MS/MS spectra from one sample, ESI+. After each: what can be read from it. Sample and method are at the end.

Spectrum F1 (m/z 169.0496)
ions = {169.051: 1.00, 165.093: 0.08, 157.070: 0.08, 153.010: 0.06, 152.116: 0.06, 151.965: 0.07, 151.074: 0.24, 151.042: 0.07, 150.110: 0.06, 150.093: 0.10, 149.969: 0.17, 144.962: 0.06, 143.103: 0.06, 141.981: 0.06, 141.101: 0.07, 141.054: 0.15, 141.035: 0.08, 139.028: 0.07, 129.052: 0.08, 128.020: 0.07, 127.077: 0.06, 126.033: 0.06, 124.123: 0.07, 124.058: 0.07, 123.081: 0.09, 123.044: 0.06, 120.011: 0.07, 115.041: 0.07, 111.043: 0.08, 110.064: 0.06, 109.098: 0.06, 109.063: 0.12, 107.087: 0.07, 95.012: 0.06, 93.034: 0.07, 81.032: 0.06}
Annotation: Tentative composition C8H9O4+. It comes off at 57 s.

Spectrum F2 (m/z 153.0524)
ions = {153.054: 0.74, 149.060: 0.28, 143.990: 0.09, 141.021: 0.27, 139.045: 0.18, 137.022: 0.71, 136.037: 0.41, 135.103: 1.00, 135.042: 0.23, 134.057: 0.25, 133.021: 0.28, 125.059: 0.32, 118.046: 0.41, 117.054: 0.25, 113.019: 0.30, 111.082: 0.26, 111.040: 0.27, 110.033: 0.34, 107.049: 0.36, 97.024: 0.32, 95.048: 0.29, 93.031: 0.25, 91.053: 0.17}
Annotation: Precursor loses H2O to 135.042, C2H4O2 to 93.031. Low-mass fragments fit 117.054 C5H9O3+. It comes off at 54 s.

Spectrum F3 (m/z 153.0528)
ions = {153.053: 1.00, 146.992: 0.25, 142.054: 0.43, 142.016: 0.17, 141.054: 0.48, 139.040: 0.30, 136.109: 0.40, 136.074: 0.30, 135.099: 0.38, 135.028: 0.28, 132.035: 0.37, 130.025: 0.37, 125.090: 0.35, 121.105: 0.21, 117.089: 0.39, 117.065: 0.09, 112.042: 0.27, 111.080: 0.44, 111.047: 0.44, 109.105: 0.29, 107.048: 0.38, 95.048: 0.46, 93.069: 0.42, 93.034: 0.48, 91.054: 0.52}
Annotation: Tentative composition C6H10NaO3+. A better scan would help confirm this. Much of the strong signal is not assigned to this ion. It comes off at 57 s.

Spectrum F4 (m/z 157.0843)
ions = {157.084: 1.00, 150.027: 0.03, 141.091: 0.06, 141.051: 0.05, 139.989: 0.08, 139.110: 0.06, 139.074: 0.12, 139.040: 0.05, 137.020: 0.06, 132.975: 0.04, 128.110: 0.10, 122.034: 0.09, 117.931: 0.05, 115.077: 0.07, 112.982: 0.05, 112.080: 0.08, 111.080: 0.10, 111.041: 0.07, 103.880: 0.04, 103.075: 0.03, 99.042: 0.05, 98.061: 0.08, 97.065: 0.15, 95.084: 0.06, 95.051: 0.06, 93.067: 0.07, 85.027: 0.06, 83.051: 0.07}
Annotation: Tentative composition C6H14NaO3+. This ion alone may not settle the call. It comes off at 50 s.

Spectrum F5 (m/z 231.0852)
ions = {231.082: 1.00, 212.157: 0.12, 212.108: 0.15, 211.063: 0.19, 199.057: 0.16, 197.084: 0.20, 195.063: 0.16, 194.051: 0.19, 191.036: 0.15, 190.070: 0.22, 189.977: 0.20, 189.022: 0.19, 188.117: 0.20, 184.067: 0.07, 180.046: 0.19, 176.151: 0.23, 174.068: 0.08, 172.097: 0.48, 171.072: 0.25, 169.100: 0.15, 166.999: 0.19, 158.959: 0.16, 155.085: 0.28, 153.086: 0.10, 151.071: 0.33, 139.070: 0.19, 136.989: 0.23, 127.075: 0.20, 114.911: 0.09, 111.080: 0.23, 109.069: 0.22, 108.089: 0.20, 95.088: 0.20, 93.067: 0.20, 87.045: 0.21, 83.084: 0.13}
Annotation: Precursor loses 2 H2O to 195.063. Low-mass fragments fit 155.085 C12H11+, 87.045 C4H7O2+. It comes off at 59 s.

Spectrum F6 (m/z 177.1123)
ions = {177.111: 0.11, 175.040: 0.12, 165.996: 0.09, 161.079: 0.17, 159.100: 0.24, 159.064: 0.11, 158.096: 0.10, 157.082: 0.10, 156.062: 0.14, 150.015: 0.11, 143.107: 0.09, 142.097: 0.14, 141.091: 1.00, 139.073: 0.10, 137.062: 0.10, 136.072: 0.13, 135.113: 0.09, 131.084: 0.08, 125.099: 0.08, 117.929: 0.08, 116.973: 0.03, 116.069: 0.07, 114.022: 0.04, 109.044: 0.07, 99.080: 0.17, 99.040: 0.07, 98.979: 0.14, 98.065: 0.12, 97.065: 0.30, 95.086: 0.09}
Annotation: Ion C8H17O4+, likely [M+H]+ of C8H16O4; structure open. It comes off at 55 s.

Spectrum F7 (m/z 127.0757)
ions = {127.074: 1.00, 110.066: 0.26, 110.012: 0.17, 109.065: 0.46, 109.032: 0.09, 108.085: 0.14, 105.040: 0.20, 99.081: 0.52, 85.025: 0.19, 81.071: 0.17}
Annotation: Ion C7H11O2+, likely [M+H]+ of C7H10O2; structure open. It comes off at 61 s.

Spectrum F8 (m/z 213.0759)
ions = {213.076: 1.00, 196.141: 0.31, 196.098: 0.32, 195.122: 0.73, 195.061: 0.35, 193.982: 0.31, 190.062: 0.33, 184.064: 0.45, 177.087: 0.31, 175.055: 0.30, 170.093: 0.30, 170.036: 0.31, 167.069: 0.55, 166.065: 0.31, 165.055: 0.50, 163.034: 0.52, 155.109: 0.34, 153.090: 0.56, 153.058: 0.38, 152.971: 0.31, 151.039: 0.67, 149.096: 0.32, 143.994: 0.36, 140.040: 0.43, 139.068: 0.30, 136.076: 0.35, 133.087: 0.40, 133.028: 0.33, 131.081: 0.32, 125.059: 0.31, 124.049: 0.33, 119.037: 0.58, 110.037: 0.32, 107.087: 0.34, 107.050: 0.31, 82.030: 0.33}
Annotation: Tentative composition C10H13O5+. Much of the strong signal is not assigned to this ion. It comes off at 60 s.

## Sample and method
Listed for the study as a whole: Homo sapiens, environmental samples
MS platform: maXis
Preparation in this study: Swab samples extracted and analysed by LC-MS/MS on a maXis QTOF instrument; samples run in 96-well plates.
This injection: material: house wall surface
Title: Amazon skin and environmental samples
